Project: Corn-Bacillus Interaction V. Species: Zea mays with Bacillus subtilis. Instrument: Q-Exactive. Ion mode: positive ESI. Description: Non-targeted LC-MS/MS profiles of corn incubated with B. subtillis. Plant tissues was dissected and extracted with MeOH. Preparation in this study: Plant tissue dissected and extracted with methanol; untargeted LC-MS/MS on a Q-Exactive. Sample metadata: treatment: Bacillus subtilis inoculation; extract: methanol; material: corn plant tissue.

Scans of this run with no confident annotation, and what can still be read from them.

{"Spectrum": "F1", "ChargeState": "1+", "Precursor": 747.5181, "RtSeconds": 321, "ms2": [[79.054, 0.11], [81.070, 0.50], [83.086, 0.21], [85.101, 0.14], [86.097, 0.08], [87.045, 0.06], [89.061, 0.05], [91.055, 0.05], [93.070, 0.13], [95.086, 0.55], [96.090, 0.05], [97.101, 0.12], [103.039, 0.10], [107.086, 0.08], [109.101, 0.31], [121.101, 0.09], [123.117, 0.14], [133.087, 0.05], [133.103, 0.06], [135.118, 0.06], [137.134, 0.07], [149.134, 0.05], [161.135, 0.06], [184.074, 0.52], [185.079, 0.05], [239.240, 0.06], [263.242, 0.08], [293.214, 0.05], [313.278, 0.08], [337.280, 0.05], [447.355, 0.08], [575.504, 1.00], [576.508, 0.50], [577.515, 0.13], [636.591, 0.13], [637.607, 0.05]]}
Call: Fragments with one fitting formula: 123.117 C9H15+, 121.101 C9H13+, 109.101 C8H13+, 107.086 C8H11+, 103.039 C4H7O3+, 97.101 C7H13+, 95.086 C7H11+, 93.070 C7H9+, 85.101 C6H13+, 83.086 C6H11+, 81.070 C6H9+, 79.054 C6H7+.

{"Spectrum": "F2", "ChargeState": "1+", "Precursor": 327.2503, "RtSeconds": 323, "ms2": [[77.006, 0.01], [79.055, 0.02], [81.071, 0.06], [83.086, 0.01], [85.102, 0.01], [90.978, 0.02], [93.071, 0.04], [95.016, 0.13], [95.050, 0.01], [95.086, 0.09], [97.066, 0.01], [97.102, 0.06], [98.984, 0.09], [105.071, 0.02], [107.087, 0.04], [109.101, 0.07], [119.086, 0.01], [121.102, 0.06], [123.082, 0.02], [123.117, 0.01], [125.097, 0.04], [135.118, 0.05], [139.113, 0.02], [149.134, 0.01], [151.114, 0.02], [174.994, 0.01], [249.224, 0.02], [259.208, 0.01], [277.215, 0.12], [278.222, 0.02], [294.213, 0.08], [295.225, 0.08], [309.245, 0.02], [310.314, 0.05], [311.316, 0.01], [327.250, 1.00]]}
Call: Ion formula C17H36NaO4+; adduct and structure open. Another ion of the same compound would help confirm this.

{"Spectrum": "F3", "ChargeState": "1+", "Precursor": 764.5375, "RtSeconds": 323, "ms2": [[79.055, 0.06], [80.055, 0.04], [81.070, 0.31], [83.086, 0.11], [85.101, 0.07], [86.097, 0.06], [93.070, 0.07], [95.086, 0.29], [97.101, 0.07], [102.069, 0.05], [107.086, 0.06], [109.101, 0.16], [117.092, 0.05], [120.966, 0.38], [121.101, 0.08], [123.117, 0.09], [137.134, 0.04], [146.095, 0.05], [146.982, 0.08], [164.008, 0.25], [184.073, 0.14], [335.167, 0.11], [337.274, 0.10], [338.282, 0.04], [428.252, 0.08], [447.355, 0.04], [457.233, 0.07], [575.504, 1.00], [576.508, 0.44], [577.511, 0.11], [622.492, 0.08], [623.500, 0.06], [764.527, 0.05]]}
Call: Fragments with one fitting formula: 123.117 C9H15+, 121.101 C9H13+, 109.101 C8H13+, 107.086 C8H11+, 97.101 C7H13+, 95.086 C7H11+, 93.070 C7H9+, 85.101 C6H13+, 83.086 C6H11+, 81.070 C6H9+, 79.055 C6H7+.

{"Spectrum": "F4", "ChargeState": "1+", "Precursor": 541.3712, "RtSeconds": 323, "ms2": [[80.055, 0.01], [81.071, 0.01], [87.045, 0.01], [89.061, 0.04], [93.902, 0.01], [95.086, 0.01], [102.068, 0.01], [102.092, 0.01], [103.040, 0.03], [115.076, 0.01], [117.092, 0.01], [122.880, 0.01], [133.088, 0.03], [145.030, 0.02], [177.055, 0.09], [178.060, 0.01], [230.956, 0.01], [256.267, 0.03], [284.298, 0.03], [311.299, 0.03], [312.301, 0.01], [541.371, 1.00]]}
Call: Fragments with one fitting formula: 87.045 C4H7O2+, 81.071 C6H9+.

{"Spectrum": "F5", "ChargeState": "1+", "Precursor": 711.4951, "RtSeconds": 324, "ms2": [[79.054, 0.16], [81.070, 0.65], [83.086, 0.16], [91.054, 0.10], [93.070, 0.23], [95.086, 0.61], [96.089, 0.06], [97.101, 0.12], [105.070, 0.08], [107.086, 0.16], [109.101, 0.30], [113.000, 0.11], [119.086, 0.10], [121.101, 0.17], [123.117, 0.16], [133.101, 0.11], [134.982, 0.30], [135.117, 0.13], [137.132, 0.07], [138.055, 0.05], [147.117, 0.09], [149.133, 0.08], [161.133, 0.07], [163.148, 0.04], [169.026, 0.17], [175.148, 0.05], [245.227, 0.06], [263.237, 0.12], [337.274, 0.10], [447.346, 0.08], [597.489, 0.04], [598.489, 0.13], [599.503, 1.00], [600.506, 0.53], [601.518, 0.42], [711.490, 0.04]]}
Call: Tentatively CCCCCC=CCC=CCCCCCCCC(=O)OCC(COP(=O)(O)OC)OC(=O)CCCCCCCC=CCC=CCCCCC or a related isomer (C40H71O8P, [M+H]+). Estimated probability 0.55.
Candidates for C40H71O8P [M+H]+, with the chance of each: CCCCCC=CCC=CCCCCCCCC(=O)OCC(COP(=O)(O)OC)OC(=O)CCCCCCCC=CCC=CCCCCC (55%); other (45%)
Fragment ions: 711.490: precursor; 601.518: C39H69O4+ (loss of CH3O4P); 599.503: C39H67O4+ (loss of CH5O4P); 597.489: C39H65O4+ (loss of CH7O4P); 447.346: C28H47O4+; 337.274: C21H37O3+; 263.237: C18H31O+; 245.227: C18H29+; 175.148: C13H19+; 169.026: C4H10O5P+; 163.148: C12H19+; 161.133: C12H17+; 149.133: C11H17+; 147.117: C11H15+; 137.132: C10H17+; 135.117: C10H15+; 133.101: C10H13+; 123.117: C9H15+; 121.101: C9H13+; 119.086: C9H11+; 113.000: CH6O4P+; 109.101: C8H13+; 107.086: C8H11+; 105.070: C8H9+; 97.101: C7H13+; 95.086: C7H11+; 93.070: C7H9+; 91.054: C7H7+; 83.086: C6H11+; 81.070: C6H9+; 79.054: C6H7+

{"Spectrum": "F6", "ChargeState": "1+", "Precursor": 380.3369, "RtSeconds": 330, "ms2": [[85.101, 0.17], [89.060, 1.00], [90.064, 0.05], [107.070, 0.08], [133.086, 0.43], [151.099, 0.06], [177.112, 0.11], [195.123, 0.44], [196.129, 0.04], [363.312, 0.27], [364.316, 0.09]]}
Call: [M+NH4]+ of C20H42O5; probably 3,6,9,12-Tetraoxatetracosan-1-ol, CCCCCCCCCCCCOCCOCCOCCOCCO or a near isomer. Estimated probability 0.82.
Candidates for C20H42O5 [M+NH4]+, with the chance of each: 3,6,9,12-Tetraoxatetracosan-1-ol, CCCCCCCCCCCCOCCOCCOCCOCCO (82%); 2-[2-[2-[2-(3-methylundecoxy)ethoxy]ethoxy]ethoxy]ethanol, CCCCCCCCC(C)CCOCCOCCOCCOCCO (6%); other (12%)
Fragment ions: 363.312: C20H43O5+ (loss of NH3); 195.123: C8H19O5+ (loss of C12H27N); 107.070: C4H11O3+; 85.101: C6H13+

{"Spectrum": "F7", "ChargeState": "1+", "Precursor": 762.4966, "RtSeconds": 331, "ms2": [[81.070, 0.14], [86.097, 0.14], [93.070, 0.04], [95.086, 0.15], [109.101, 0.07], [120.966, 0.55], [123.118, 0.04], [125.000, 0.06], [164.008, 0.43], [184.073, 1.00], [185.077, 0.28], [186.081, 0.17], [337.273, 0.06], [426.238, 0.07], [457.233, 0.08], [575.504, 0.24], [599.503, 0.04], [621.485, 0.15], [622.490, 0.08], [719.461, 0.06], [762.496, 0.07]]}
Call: Fragments with one fitting formula: 109.101 C8H13+, 95.086 C7H11+, 86.097 C5H12N+, 81.070 C6H9+.

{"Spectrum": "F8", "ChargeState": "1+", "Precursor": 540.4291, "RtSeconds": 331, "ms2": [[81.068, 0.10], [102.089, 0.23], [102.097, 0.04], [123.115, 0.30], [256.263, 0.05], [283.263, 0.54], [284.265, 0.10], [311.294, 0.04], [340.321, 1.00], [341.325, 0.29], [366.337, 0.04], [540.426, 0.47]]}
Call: Ion C31H58NO6+, likely [M+H]+ of C31H57NO6; structure open. Likely class: Fatty Acyls. Estimated probability 0.80.
Candidates for C31H57NO6 [M+H]+, with the chance of each: CCCCCCCCCCCCCCCC(=O)OCCN1C(C)(C)CC(OC(=O)CCC(=O)O)CC1(C)C (in silico) (23%); other (77%)
Fragment ions: 540.426: precursor; 366.337: C23H44NO2+ (loss of C8H14O4); 340.321: C21H42NO2+; 311.294: C20H39O2+; 283.263: C18H35O2+; 256.263: C16H34NO+

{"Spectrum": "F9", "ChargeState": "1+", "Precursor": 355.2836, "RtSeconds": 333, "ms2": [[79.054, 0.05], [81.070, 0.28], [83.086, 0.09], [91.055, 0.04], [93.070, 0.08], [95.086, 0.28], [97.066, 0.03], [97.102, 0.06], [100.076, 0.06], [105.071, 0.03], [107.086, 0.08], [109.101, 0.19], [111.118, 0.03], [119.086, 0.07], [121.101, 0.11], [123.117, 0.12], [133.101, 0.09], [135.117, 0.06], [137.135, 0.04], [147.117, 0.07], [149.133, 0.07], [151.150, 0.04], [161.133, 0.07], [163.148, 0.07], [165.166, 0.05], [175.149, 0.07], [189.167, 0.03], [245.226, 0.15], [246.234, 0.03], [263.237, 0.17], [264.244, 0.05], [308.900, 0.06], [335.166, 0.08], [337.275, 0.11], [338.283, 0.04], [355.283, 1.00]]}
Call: Ion C21H39O4+, likely [M+H]+ of C21H38O4; structure open. Estimated probability 0.95.
Fragment ions: 355.283: precursor; 337.275: C21H37O3+ (loss of H2O); 263.237: C18H31O+ (loss of C3H8O3); 246.234: C18H30+•; 245.226: C18H29+ (loss of C3H10O4); 175.149: C13H19+ (loss of C8H20O4); 163.148: C12H19+ (loss of C9H20O4); 161.133: C12H17+ (loss of C9H22O4); 149.133: C11H17+; 147.117: C11H15+; 135.117: C10H15+; 133.101: C10H13+; 123.117: C9H15+; 121.101: C9H13+; 119.086: C9H11+; 111.118: C8H15+; 109.101: C8H13+; 107.086: C8H11+; 95.086: C7H11+; 93.070: C7H9+; 83.086: C6H11+; 81.070: C6H9+; 79.054: C6H7+

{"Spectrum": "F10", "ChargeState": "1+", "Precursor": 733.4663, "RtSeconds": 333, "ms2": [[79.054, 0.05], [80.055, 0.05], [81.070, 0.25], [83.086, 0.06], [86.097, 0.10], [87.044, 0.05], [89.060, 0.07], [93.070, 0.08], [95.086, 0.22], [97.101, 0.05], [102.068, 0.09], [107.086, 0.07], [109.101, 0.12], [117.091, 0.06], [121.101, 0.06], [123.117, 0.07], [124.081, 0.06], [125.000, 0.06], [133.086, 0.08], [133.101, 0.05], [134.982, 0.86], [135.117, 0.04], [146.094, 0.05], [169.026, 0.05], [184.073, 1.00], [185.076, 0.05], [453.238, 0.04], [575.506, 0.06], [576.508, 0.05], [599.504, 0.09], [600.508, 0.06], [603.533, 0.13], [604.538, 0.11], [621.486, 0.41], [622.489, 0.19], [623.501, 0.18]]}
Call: Fragments with one fitting formula: 133.086 C6H13O3+, 123.117 C9H15+, 121.101 C9H13+, 117.091 C6H13O2+, 109.101 C8H13+, 107.086 C8H11+, 95.086 C7H11+, 93.070 C7H9+, 89.060 C4H9O2+, 87.044 C4H7O2+, 86.097 C5H12N+, 83.086 C6H11+, 81.070 C6H9+, 79.054 C6H7+.

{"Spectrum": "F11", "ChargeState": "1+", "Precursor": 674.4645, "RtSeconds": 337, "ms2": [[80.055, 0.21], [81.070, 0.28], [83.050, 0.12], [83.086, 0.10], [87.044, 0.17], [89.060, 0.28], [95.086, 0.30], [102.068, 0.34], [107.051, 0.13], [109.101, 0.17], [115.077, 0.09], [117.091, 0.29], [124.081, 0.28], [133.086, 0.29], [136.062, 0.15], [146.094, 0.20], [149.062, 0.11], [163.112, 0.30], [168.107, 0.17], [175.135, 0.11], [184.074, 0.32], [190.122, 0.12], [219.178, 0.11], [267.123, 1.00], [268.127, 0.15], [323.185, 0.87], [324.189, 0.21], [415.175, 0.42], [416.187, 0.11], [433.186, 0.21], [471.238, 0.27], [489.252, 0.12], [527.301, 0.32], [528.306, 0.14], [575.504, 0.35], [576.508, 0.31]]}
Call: Fragments with one fitting formula: 133.086 C6H13O3+, 117.091 C6H13O2+, 109.101 C8H13+, 95.086 C7H11+, 89.060 C4H9O2+, 87.044 C4H7O2+, 81.070 C6H9+.

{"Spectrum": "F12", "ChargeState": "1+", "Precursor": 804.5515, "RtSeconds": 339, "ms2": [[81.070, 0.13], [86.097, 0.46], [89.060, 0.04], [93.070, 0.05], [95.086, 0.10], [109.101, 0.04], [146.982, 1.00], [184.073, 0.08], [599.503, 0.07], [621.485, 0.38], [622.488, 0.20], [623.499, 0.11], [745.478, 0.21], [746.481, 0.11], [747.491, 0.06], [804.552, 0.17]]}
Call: A weak lead: PC 36:4, C44H80NO8P, [M+Na]+. Estimated probability 0.59.
Fragment ions: 804.552: precursor; 747.491: C41H73NaO8P+ (loss of C3H7N); 745.478: C41H71NaO8P+ (loss of C3H9N); 146.982: C2H5NaO4P+; 109.101: C8H13+; 95.086: C7H11+; 93.070: C7H9+; 86.097: C5H12N+; 81.070: C6H9+

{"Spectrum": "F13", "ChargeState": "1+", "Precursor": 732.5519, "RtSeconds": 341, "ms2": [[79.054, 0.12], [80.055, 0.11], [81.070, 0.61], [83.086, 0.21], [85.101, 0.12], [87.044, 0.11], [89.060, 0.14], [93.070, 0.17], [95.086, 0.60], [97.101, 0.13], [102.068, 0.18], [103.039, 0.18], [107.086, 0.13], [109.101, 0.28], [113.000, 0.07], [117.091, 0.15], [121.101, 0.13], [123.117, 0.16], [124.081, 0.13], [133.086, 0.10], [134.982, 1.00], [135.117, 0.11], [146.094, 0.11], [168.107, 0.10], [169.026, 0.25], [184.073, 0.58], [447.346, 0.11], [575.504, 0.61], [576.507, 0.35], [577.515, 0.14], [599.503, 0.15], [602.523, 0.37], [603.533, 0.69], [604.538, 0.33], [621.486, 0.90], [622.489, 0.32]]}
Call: Ion formula probably C40H79NO8P+. Estimated probability 0.76.
Fragment ions: 621.486: C34H70O7P+ (loss of C6H9NO); 603.533: C39H71O4+ (loss of CH8NO4P); 599.503: C39H67O4+ (loss of CH12NO4P); 575.504: C37H67O4+ (loss of C3H12NO4P); 184.073: C5H15NO4P+; 169.026: C4H10O5P+; 135.117: C10H15+; 123.117: C9H15+; 121.101: C9H13+; 117.091: C6H13O2+; 113.000: CH6O4P+; 109.101: C8H13+; 107.086: C8H11+; 103.039: C4H7O3+; 97.101: C7H13+; 95.086: C7H11+; 93.070: C7H9+; 87.044: C4H7O2+; 85.101: C6H13+; 83.086: C6H11+; 81.070: C6H9+; 79.054: C6H7+

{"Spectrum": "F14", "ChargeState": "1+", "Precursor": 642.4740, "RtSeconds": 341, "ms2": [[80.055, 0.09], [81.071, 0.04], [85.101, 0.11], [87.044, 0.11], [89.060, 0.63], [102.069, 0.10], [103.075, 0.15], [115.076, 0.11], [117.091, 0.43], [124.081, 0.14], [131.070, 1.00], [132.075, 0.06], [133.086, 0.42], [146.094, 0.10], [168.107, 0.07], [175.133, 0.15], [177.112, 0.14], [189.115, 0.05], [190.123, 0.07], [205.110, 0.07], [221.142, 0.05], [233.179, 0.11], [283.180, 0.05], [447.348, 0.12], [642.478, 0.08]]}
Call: Fragments with one fitting formula: 133.086 C6H13O3+, 131.070 C6H11O3+, 117.091 C6H13O2+, 115.076 C6H11O2+, 103.075 C5H11O2+, 89.060 C4H9O2+, 87.044 C4H7O2+, 85.101 C6H13+.

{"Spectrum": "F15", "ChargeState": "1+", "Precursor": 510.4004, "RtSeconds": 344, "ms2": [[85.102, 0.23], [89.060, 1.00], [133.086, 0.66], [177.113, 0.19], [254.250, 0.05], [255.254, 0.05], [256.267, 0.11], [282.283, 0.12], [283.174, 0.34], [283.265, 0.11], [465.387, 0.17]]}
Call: Ion C26H56NO8+, likely [M+NH4]+ of C26H52O8; structure open. Estimated probability 0.75.
Candidates for C26H52O8 [M+NH4]+, with the chance of each: CCCCCCCCCCCCCC(=O)OCCOCCOCCOCCOCCOCCO (28%); other (72%)
Fragment ions: 283.174: C12H27O7+; 177.113: C8H17O4+; 133.086: C6H13O3+; 89.060: C4H9O2+; 85.102: C6H13+
